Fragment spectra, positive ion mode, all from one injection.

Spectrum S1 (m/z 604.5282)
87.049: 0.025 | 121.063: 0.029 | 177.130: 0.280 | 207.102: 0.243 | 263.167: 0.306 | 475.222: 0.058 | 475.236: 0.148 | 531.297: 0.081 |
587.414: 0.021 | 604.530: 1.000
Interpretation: The ion is C36H71NNaO4+. Another ion of the same compound would help confirm this. It comes off at 685 s.

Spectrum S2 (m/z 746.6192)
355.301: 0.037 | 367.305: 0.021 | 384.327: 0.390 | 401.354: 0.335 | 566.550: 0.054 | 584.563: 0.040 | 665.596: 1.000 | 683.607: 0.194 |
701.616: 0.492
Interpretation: Tentative formulas, best first: C41H85N3O6P+ (score 0.11, explains 92%). It comes off at 680 s.

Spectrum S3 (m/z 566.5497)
163.082: 0.073 | 195.036: 0.040 | 254.272: 0.042 | 266.284: 0.036 | 278.286: 0.037 | 310.301: 0.094 | 530.534: 0.041 = C36H68NO+ loss of 2 H2O | 531.507: 0.041 |
548.544: 1.000 = C36H70NO2+ loss of H2O | 566.543: 0.321
Interpretation: A weak lead: Cer 36:1;O2, C36H71NO3, [M+H]+. Estimated probability 0.56. It comes off at 686 s.

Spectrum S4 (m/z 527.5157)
95.088: 0.149 | 135.116: 0.078 = C10H15+ | 163.148: 0.123 = C12H19+ | 233.224: 0.322 = C12H29N2O2+ | 251.236: 0.365 = C17H31O+ | 268.260: 1.000 | 286.274: 0.421 = C17H36NO2+ | 298.270: 0.083 |
299.274: 0.083 | 510.486: 0.574 = C32H64NO3+ loss of NH3
Interpretation: Best ion formula, uncertain: C32H67N2O3+. A better scan would help confirm this. Estimated probability 0.78. It comes off at 678 s.

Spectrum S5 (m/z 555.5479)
46.067: 0.190 | 80.049: 0.184 = C5H6N+ | 219.215: 0.174 | 233.228: 0.405 = C17H29+ | 252.264: 0.187 | 264.268: 1.000 = C18H34N+ | 268.267: 0.530 | 282.281: 0.148 = C18H36NO+ |
286.285: 0.199 | 520.541: 0.269
Interpretation: A weak lead: Cer 34:1;O2, C34H67NO3, [M+NH4]+. Another ion of the same compound would help confirm this. Estimated probability 0.59. It comes off at 677 s.

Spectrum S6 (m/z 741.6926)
382.384: 0.191 | 384.326: 0.192 = C26H42NO+ | 442.404: 0.240 = C30H52NO+ | 645.627: 0.240 = C42H81N2O2+ loss of C6H8O | 646.602: 0.323 | 646.633: 0.671 = C46H80N+ loss of C2H9NO3 | 664.625: 0.403 | 682.652: 1.000 = C46H84NO2+ loss of C2H5NO |
723.677: 0.727 = C48H87N2O2+ loss of H2O | 741.696: 0.319 = C48H89N2O3+ precursor
Interpretation: Best ion formula, uncertain: C48H89N2O3+. Estimated probability 0.53. It comes off at 684 s.

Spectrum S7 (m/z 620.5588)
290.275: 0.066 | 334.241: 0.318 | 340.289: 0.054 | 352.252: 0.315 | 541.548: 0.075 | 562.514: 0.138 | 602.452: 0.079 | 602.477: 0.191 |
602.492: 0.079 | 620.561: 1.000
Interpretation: Best ion formula, uncertain: C37H75NNaO4+. Another ion of the same compound would help confirm this. It comes off at 690 s.

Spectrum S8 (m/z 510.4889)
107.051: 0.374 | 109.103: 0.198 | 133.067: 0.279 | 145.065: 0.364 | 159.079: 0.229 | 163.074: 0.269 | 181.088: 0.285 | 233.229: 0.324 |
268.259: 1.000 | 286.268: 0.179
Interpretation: Best ion formula, uncertain: C32H64NO3+. Another ion of the same compound would help confirm this. It comes off at 679 s.

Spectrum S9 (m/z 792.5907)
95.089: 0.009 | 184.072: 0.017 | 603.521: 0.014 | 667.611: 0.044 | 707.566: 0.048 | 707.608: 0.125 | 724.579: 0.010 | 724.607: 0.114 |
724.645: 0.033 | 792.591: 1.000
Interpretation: Best ion formula, uncertain: C44H83NNaO9+. Another ion of the same compound would help confirm this. It comes off at 685 s.

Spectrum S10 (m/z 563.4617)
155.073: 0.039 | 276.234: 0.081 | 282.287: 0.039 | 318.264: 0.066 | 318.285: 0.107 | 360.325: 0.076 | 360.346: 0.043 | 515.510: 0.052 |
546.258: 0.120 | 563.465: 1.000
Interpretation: The ion is C33H64NaO5+. Another ion of the same compound would help confirm this. It comes off at 680 s.

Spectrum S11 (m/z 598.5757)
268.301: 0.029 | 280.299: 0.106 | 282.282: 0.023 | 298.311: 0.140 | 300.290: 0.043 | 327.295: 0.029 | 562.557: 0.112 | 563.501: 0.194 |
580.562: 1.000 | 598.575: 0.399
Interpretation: The ion is C37H76NO4+. It comes off at 691 s.

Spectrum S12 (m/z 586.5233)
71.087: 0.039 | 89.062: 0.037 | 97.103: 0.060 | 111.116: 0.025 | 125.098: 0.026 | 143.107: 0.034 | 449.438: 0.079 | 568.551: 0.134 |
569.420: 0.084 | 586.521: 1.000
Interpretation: Best ion formula, uncertain: C35H70NO5+. What was isolated is the M+2 isotope of that ion. It comes off at 680 s.

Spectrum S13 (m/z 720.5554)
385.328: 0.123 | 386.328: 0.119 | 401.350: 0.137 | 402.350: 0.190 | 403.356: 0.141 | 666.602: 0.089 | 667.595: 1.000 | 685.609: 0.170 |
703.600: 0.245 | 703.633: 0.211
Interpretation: Best ion formula, uncertain: C39H79NO8P+. Much of the strong signal is not assigned to this ion. It comes off at 688 s.

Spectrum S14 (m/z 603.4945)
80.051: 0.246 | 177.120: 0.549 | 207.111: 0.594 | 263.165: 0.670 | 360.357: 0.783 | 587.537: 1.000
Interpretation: The ion is C36H68NaO5+. Another ion of the same compound would help confirm this. It comes off at 699 s.

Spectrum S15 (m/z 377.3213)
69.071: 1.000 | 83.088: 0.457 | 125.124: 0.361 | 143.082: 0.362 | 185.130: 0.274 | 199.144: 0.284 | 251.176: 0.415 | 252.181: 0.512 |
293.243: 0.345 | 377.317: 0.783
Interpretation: Low-mass fragments fit 69.071 C5H9+. It comes off at 689 s.

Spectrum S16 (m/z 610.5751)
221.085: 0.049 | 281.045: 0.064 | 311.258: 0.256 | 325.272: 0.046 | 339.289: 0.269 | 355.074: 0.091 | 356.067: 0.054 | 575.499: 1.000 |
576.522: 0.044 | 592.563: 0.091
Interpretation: The ion is C38H76NO4+. Much of the strong signal is not assigned to this ion. It comes off at 684 s.

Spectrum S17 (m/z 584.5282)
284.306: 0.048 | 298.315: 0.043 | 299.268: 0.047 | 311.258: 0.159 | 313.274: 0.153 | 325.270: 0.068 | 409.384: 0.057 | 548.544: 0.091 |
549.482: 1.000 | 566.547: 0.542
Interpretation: The ion is C35H70NO5+. A better scan would help confirm this. It comes off at 684 s.

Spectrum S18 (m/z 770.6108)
250.250: 0.153 | 262.250: 0.431 | 337.271: 0.157 | 572.542: 0.555 = C38H70NO2+ loss of C6H14O7 | 574.557: 0.242 = C38H72NO2+ loss of C6H12O7 | 590.548: 0.779 = C38H72NO3+ loss of C6H12O6 | 601.527: 0.209 | 752.586: 1.000 |
752.639: 0.319 | 770.607: 0.129 = C44H84NO9+ precursor
Interpretation: Ion C44H84NO9+, likely [M+H]+ of C44H83NO9; structure open. Estimated probability 0.75. It comes off at 690 s.

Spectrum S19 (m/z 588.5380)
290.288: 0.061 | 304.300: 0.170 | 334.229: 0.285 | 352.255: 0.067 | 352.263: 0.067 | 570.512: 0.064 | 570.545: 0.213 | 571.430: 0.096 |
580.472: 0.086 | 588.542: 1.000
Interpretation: Not annotated. It comes off at 684 s.

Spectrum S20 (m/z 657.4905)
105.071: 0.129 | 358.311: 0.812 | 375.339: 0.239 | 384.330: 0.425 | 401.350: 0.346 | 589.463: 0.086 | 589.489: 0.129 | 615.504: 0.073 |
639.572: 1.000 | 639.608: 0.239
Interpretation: The ion is C39H70KO5+. Another ion of the same compound would help confirm this. It comes off at 687 s.

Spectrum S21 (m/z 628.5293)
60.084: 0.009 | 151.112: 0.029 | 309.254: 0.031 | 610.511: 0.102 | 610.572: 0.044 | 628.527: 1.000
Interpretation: Best ion formula, uncertain: C38H71NNaO4+. Another ion of the same compound would help confirm this. It comes off at 684 s.

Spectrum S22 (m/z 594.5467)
273.255: 0.098 | 286.272: 0.208 = C17H36NO2+ | 290.286: 1.000 = C20H36N+ | 291.273: 0.103 | 308.295: 0.134 = C20H38NO+ | 324.293: 0.090 = C20H38NO2+ | 382.328: 0.175 | 558.499: 0.117 |
558.531: 0.480 = C37H68NO2+ loss of 2 H2O | 576.534: 0.848 = C37H70NO3+ loss of H2O
Interpretation: Probably Cer 37:2;O3, C37H71NO4, as [M+H]+. Estimated probability 0.87. It comes off at 677 s.

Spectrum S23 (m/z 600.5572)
252.273: 0.033 | 264.269: 0.119 = C18H34N+ | 265.252: 0.080 = C18H33O+ | 282.281: 0.323 = C18H36NO+ | 300.288: 0.129 = C18H38NO2+ | 383.314: 0.070 | 439.371: 0.031 | 564.530: 0.212 |
582.544: 1.000 = C36H72NO4+ loss of H2O | 600.555: 0.650 = C36H74NO5+ precursor
Interpretation: Ion C36H74NO5+, likely [M+H]+ of C36H73NO5; structure open. Estimated probability 0.99. It comes off at 686 s.

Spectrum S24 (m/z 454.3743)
74.098: 0.159 | 80.051: 0.166 | 89.062: 1.000 = C4H9O2+ | 101.061: 0.532 = C5H9O2+ | 133.085: 0.240 = C6H13O3+ | 181.087: 0.249 = C10H13O3+ | 396.192: 0.184 | 423.327: 0.190 |
437.339: 0.337 | 454.376: 0.197 = C23H52NO7+ precursor
Interpretation: Ion C23H52NO7+, likely [M+NH4]+ of C23H48O7; structure open. A better scan would help confirm this. Estimated probability 0.92. It comes off at 699 s.
Possible structures for C23H48O7 [M+NH4]+ (probability): 35% CCCCCCCCCCCOCCOCCOCCOCCOCCOCCO; 3% CCCCCCCCCC(C)OCCOCCOCCOCCOCCOCCO (in silico); 62% something else

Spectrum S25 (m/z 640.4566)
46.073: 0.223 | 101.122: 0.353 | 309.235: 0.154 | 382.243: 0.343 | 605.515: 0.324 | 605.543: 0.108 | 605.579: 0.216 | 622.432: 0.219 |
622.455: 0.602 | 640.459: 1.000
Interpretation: Best ion formula, uncertain: C34H67NNaO6S+. Another ion of the same compound would help confirm this. It comes off at 680 s.

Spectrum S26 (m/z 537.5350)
249.990: 0.034 | 281.056: 0.112 | 281.293: 0.308 | 282.051: 0.161 | 282.279: 1.000 = C18H36NO+ | 283.048: 0.045 | 299.305: 0.181 = C18H39N2O+ | 504.119: 0.059 |
521.128: 0.033 | 537.531: 0.344 = C34H69N2O2+ precursor
Interpretation: Tentatively N-[2-(hexadecanoylamino)ethyl]hexadecanamide, CCCCCCCCCCCCCCCC(=O)NCCNC(=O)CCCCCCCCCCCCCCC or a related isomer (C34H68N2O2, [M+H]+). A better scan would help confirm this. Estimated probability 0.69. It comes off at 690 s.
Possible structures for C34H68N2O2 [M+H]+ (probability): 69% N-[2-(hexadecanoylamino)ethyl]hexadecanamide, CCCCCCCCCCCCCCCC(=O)NCCNC(=O)CCCCCCCCCCCCCCC; 31% something else

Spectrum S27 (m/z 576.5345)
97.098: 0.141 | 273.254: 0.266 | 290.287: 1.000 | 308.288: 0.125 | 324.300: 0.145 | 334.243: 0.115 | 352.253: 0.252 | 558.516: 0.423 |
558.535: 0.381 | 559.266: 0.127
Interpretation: Best ion formula, uncertain: C37H70NO3+. A better scan would help confirm this. It comes off at 679 s.

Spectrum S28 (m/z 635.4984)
313.274: 0.244 = C19H37O3+ | 334.238: 0.153 = C20H32NO3+ | 352.260: 0.140 | 538.513: 0.227 | 556.525: 0.271 | 600.460: 0.458 | 600.485: 0.155 | 618.439: 0.222 |
618.472: 1.000 = C34H68NO6S+ loss of NH3 | 635.503: 0.232 = C34H71N2O6S+ precursor
Interpretation: Best ion formula, uncertain: C34H71N2O6S+. Another ion of the same compound would help confirm this. Estimated probability 0.55. It comes off at 682 s.

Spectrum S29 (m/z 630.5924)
105.070: 0.178 = C8H9+ | 122.094: 0.049 = C3H12N3O2+ | 288.191: 0.063 | 330.286: 0.061 | 358.314: 1.000 = C24H40NO+ | 375.337: 0.409 = C24H43N2O+ | 386.338: 0.073 | 612.530: 0.138 |
613.570: 0.970 = C40H73N2O2+ loss of NH3 | 613.603: 0.110
Interpretation: Tentatively CCCCCCCCCCCCCCCC(=O)NCc1cccc(CNC(=O)CCCCCCCCCCCCCCC)c1 or a related isomer (C40H72N2O2, [M+NH4]+). Estimated probability 0.67. It comes off at 676 s.
Possible structures for C40H72N2O2 [M+NH4]+ (probability): 67% CCCCCCCCCCCCCCCC(=O)NCc1cccc(CNC(=O)CCCCCCCCCCCCCCC)c1; 33% something else

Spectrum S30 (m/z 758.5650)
74.098: 0.253 | 355.289: 0.261 | 384.324: 0.382 | 386.335: 0.320 | 603.536: 1.000 = C39H71O4+ loss of C3H10NO4P | 667.630: 0.292 | 685.611: 0.296 | 695.643: 0.480 |
713.660: 0.285 | 758.575: 0.485 = C42H81NO8P+ precursor
Interpretation: Best ion formula, uncertain: C42H81NO8P+. A better scan would help confirm this. Estimated probability 0.74. It comes off at 680 s.

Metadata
Source given for the study: unidentified soil organisms
MS platform: TripleTOF 5600
Sample: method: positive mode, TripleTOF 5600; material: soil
Data set: Nitrogen deposition soil samples
